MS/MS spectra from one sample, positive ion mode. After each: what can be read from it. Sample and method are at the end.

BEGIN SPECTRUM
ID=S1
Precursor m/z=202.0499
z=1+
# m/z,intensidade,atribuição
202.050,416,C11H8NO3+ precursor
188.034,999,C10H6NO3+ loss of CH2
175.033,11,
142.029,17,
114.034,112,
END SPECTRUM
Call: Likely formula C11H7NO3 ([M+H]+, ion C11H8NO3+). Elutes at 6.4 min.

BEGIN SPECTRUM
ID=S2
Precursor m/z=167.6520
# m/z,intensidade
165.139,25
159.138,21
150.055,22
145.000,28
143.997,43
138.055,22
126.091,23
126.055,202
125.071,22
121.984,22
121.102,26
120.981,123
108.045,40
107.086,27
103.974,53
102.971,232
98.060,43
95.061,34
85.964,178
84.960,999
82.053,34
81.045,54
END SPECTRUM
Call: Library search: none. No confident formula. Elutes at 6.4 min.

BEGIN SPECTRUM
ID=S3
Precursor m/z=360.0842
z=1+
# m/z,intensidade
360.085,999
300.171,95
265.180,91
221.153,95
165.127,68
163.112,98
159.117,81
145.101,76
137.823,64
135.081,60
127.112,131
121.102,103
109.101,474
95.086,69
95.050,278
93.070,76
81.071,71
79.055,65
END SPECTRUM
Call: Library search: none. Ranked ion formulas (unconfirmed): C14H19NO8P+, score 0.63; C19H15NNaO5+, score 0.12. Top candidate: [M+H]+ of C14H18NO8P. Assuming C14H19NO8P+: fragment formulas: 165.127 C11H17O+, 163.112 C11H15O+, 159.117 C12H15+, 145.101 C11H13+, 135.081 C9H11O+, 127.112 C8H15O+, 121.102 C9H13+, 109.101 C8H13+, 95.086 C7H11+, 95.050 C6H7O+, 93.070 C7H9+, 81.071 C6H9+, 79.055 C6H7+. Elutes at 6.7 min.

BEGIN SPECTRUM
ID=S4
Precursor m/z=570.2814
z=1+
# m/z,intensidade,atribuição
570.273,81,
552.270,239,C30H38N3O7+ loss of H2O
534.261,83,C30H36N3O6+ loss of 2 H2O
439.187,135,C24H27N2O6+
379.187,774,C19H27N2O6+
361.175,263,C16H27NO8+•
333.181,729,C18H25N2O4+
269.164,94,C17H21N2O+
266.102,228,C13H16NO5+
248.092,999,C13H14NO4+
230.082,122,C13H12NO3+
220.097,202,C12H14NO3+
202.087,141,C12H12NO2+
192.102,130,C11H14NO2+
174.091,316,C11H12NO+
159.081,115,C11H11O+
157.065,84,C11H9O+
151.039,200,C8H7O3+
142.051,125,C6H8NO3+
107.050,83,C7H7O+
91.055,101,C7H7+
86.097,532,C5H12N+
END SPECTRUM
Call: Likely formula C30H39N3O8 ([M+H]+, ion C30H40N3O8+). Elutes at 6.8 min.

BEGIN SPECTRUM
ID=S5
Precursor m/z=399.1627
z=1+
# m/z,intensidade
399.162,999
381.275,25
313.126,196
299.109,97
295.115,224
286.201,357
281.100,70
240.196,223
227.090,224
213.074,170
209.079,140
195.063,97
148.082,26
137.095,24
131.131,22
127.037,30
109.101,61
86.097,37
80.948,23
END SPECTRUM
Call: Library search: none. No confident formula. By mass alone: 109.101 C8H13+, 86.097 C5H12N+. Elutes at 6.9 min.

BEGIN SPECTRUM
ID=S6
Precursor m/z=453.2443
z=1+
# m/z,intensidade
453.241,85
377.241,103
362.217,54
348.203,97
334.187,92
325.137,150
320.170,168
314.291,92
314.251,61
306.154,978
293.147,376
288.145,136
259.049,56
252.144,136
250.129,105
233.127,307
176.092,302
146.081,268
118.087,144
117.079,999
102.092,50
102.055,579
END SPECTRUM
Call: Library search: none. No confident formula. By mass alone: 146.081 C6H12NO3+, 118.087 C5H12NO2+, 102.055 C4H8NO2+. Elutes at 6.9 min.

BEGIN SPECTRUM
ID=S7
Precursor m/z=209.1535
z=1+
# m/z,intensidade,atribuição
209.154,200,C13H21O2+ precursor
191.143,391,C13H19O+ loss of H2O
173.133,200,C13H17+ loss of 2 H2O
163.148,129,C12H19+ loss of CH2O2
151.112,120,C10H15O+ loss of C3H6O
149.132,124,C11H17+ loss of C2H4O2
149.096,204,C10H13O+ loss of C3H8O
145.001,139,
143.997,255,
135.117,155,C10H15+ loss of C3H6O2
135.081,246,C9H11O+ loss of C4H10O
133.101,202,C10H13+ loss of C3H8O2
125.986,159,
125.096,130,C8H13O+ loss of C5H8O
121.101,201,C9H13+ loss of C4H8O2
120.981,118,
109.102,294,C8H13+
107.086,227,C8H11+
102.971,221,
95.086,121,C7H11+
85.964,172,
84.960,999,
END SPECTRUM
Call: Likely formula C13H20O2 ([M+H]+, ion C13H21O2+). Elutes at 7.0 min.

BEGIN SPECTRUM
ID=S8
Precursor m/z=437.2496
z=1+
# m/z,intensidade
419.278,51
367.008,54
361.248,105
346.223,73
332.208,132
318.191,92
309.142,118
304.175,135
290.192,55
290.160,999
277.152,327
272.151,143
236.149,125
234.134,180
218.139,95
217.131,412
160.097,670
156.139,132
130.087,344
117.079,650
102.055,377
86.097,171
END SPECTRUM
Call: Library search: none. Ranked ion formulas (unconfirmed): C19H37N2O9+, score 0.57. Assuming C19H37N2O9+: main product ions: 346.223 C17H32NO6+, 332.208 C16H30NO6+, 318.191 C15H28NO6+, 304.175 C14H26NO6+, 290.160 C13H24NO6+, 272.151 C13H22NO5+, 236.149 C10H22NO5+, 234.134 C10H20NO5+, 218.139 C10H20NO4+, 160.097 C7H14NO3+, 156.139 C9H18NO+, 130.087 C6H12NO2+, 102.055 C4H8NO2+, 86.097 C5H12N+. Elutes at 7.0 min.

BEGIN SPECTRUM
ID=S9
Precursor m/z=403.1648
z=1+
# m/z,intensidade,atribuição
403.165,999,C24H23N2O4+ precursor
357.160,580,C23H21N2O2+ loss of CH2O2
315.112,20,
314.313,11,
314.279,8,
312.140,6,
302.153,10,
301.098,52,C19H13N2O2+
290.081,14,
289.097,152,C18H13N2O2+
288.100,9,
274.117,12,
274.086,141,C18H12NO2+
246.092,20,
236.176,15,
234.092,10,
185.098,15,
127.033,8,
126.025,7,
115.965,6,
107.049,11,
93.070,7,
END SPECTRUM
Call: Ion formula probably C24H23N2O4+. Elutes at 7.0 min.

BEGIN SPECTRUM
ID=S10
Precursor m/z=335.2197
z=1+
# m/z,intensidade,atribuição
335.219,999,C18H32NaO4+ precursor
317.210,102,C18H30NaO3+ loss of H2O
317.174,26,
314.305,29,
299.202,35,
290.082,90,
161.095,24,
159.118,25,C12H15+
151.075,24,C9H11O2+
145.101,35,C11H13+
135.081,27,C9H11O+
133.102,30,C10H13+
131.086,32,C10H11+
121.101,43,C9H13+
121.065,28,C8H9O+
109.101,36,C8H13+
107.086,30,C8H11+
97.065,24,C6H9O+
95.086,26,C7H11+
95.049,25,C6H7O+
93.070,25,C7H9+
91.055,25,C7H7+
END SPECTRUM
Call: Ion formula probably C18H32NaO4+. Elutes at 7.1 min.

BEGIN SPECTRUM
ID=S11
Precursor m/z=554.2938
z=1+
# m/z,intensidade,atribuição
554.295,84,C26H45NNaO10+ precursor
495.220,25,
467.226,134,C22H36NaO9+ loss of C4H9NO
451.231,238,C22H36NaO8+
437.215,147,C21H34NaO8+
433.220,999,C22H34NaO7+
140.068,51,C5H11NNaO2+
END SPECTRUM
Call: Likely formula C26H45NO10 ([M+Na]+, ion C26H45NNaO10+). This ion alone may not settle the call. Elutes at 7.1 min.

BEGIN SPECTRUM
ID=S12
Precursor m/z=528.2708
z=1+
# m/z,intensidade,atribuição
528.269,110,C28H38N3O7+ precursor
510.259,274,
415.189,113,C25H25N3O3+•
397.176,180,C22H25N2O5+
380.148,92,
379.164,93,
337.176,893,C17H25N2O5+
319.166,204,C17H23N2O4+
305.187,138,C17H25N2O3+
291.170,922,C16H23N2O3+
224.092,273,C11H14NO4+
206.081,999,C11H12NO3+
192.102,254,C11H14NO2+
180.102,125,C10H14NO2+
178.086,330,C10H12NO2+
174.092,539,C11H12NO+
157.065,166,C11H9O+
142.050,204,C6H8NO3+
129.070,93,C10H9+
109.029,125,C6H5O2+
91.055,139,C7H7+
86.097,510,C5H12N+
END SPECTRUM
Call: Likely formula C28H37N3O7 ([M+H]+, ion C28H38N3O7+). Elutes at 7.1 min.

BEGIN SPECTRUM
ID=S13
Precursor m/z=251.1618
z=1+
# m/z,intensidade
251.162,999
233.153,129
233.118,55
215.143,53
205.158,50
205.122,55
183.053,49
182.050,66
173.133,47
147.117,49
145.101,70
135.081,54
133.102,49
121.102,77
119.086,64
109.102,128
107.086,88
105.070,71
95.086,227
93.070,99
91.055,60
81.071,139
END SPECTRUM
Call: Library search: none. No confident formula. Precursor loses H2O to 233.153. By mass alone: 109.102 C8H13+, 95.086 C7H11+. Elutes at 7.2 min.

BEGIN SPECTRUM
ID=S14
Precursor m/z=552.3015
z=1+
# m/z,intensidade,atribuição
508.321,22,
355.212,183,C19H31O6+
323.186,999,
316.688,21,
267.159,580,C15H23O4+
249.149,388,C15H21O3+
231.138,47,C15H19O2+
221.154,79,C14H21O2+
213.128,79,C15H17O+
203.143,98,C14H19O+
193.158,23,
185.132,47,C14H17+
175.149,29,
161.097,21,
145.102,21,
137.060,406,C8H9O2+
125.060,36,
119.086,26,
111.044,29,
107.086,56,C8H11+
83.050,24,
81.071,20,
END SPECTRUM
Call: Likely formula C25H42O12 ([M+NH4]+, ion C25H46NO12+). Elutes at 7.2 min.

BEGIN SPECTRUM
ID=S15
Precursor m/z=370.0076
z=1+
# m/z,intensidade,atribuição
370.008,319,C18H13BrNO3+ precursor
351.997,59,C18H11BrNO2+ loss of H2O
314.017,20,
310.155,47,
294.051,51,
273.080,66,
186.055,708,C11H8NO2+
184.960,999,C7H6BrO+
170.060,19,
164.904,17,
158.061,48,C10H8NO+
149.097,19,
135.080,21,
133.102,22,
130.066,53,C9H8N+
124.087,23,
109.102,68,
109.066,34,
107.086,31,
95.050,19,
93.070,36,
80.948,23,
END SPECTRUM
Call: Ion formula probably C18H13BrNO3+. Elutes at 7.3 min.

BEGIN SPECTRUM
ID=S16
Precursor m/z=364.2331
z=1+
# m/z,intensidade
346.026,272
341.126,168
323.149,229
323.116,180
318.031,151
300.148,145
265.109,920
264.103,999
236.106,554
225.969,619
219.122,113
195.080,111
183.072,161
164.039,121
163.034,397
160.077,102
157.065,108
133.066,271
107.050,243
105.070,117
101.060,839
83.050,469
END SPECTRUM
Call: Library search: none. No confident formula. By mass alone: 107.050 C7H7O+, 105.070 C8H9+, 101.060 C5H9O2+, 83.050 C5H7O+. Elutes at 7.3 min.

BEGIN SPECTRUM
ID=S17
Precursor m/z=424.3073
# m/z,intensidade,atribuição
424.307,66,C25H38N5O+ precursor
205.050,29,
189.164,32,
187.039,61,
175.149,60,C13H19+
163.148,33,
161.133,88,C12H17+
149.133,86,C11H17+
147.117,54,C11H15+
136.062,999,C5H6N5+
135.117,86,C10H15+
133.101,78,C10H13+
123.117,62,C9H15+
121.102,82,C9H13+
119.086,58,C9H11+
109.102,85,C8H13+
107.086,115,C8H11+
105.070,49,C8H9+
95.086,124,C7H11+
93.070,95,C7H9+
91.055,27,
81.071,117,C6H9+
END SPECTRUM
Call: Likely formula C25H37N5O ([M+H]+, ion C25H38N5O+). Elutes at 7.4 min.

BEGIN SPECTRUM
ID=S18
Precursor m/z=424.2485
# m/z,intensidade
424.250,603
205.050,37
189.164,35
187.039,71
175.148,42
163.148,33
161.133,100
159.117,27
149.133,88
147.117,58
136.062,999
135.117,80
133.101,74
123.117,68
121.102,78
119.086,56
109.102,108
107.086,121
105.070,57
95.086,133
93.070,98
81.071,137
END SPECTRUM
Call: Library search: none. No confident formula. By mass alone: 161.133 C12H17+, 149.133 C11H17+, 147.117 C11H15+, 136.062 C5H6N5+, 135.117 C10H15+, 133.101 C10H13+, 123.117 C9H15+, 121.102 C9H13+, 119.086 C9H11+, 109.102 C8H13+, 107.086 C8H11+, 105.070 C8H9+, 95.086 C7H11+, 93.070 C7H9+, 81.071 C6H9+. Commonly read as 136.062 (protonated adenine), though other structures fit. Elutes at 7.4 min.

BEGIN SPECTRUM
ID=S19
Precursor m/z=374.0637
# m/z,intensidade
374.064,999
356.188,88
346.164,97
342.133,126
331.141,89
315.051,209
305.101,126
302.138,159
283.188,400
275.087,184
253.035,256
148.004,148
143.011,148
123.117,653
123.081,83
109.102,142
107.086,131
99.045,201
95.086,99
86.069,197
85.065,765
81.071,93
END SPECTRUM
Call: Ion formula C19H13NNaO6+; adduct and structure open. This ion alone may not settle the call. Elutes at 7.4 min.

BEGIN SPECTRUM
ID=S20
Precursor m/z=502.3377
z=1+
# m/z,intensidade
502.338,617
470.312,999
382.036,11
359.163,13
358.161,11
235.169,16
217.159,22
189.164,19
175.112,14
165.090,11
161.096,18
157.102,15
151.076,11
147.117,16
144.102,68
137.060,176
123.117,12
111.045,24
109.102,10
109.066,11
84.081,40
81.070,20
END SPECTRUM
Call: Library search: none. Ranked ion formulas (unconfirmed): C26H48NO8+, score 0.80. Assuming C26H48NO8+: fragment formulas: 470.312 C25H44NO7+, 137.060 C8H9O2+. Precursor loses CH4O to 470.312. Elutes at 7.5 min.

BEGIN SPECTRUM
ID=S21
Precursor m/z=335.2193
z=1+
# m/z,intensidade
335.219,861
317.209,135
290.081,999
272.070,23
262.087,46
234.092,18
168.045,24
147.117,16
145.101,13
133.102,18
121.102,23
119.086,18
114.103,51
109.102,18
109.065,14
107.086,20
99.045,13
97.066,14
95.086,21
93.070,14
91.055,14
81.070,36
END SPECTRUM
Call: Ion formula probably C18H32NaO4+. Some main peaks are unassigned, so the spectrum may be mixed. Elutes at 7.6 min.

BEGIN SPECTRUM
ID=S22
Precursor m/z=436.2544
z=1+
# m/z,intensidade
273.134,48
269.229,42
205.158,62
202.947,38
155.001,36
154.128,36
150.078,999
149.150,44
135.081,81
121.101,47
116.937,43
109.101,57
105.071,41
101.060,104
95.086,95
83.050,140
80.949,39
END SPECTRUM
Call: Ion formula C20H38NO9+; adduct and structure open. A better scan would help confirm this. Some main peaks are unassigned, so the spectrum may be mixed. Elutes at 7.6 min.

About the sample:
Source given for the study: environmental samples
Mass spectrometer: Q Exactive
Preparation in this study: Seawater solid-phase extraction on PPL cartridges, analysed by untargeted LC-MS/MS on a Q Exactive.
Extract: PPL solid-phase extraction
Material: coastal sea water DOM
Data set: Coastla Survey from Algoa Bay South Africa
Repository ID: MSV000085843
